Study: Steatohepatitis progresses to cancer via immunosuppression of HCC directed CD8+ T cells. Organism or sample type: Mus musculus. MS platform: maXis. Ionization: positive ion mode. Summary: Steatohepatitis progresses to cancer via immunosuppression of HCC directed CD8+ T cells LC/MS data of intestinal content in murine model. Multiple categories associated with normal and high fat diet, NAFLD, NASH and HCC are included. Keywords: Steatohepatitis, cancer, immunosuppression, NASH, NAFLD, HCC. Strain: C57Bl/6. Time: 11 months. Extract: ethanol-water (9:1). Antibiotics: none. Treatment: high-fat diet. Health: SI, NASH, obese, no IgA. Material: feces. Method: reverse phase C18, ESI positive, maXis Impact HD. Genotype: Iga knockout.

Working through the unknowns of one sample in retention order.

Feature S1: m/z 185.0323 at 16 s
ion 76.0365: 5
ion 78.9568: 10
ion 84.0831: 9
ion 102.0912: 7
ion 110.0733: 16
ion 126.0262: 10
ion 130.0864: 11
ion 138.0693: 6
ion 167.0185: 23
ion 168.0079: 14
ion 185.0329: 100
Best ion formula, uncertain: C5H10KN2O3+. Another ion of the same compound would help confirm this.

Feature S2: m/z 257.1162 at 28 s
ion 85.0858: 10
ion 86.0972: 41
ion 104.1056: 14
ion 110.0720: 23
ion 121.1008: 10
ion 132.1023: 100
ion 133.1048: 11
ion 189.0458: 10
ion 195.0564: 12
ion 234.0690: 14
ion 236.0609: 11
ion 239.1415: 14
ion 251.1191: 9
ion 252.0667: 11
By mass alone: 86.0972 C5H12N+. Formula candidates: C10H18N4O2P+ (score 0.08, explains 50%).

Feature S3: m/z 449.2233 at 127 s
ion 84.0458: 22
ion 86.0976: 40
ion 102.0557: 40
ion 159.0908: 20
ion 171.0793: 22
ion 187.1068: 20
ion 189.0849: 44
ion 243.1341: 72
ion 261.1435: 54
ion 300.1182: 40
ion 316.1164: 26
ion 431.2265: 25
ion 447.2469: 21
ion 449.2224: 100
By mass alone: 102.0557 C4H8NO2+, 86.0976 C5H12N+.
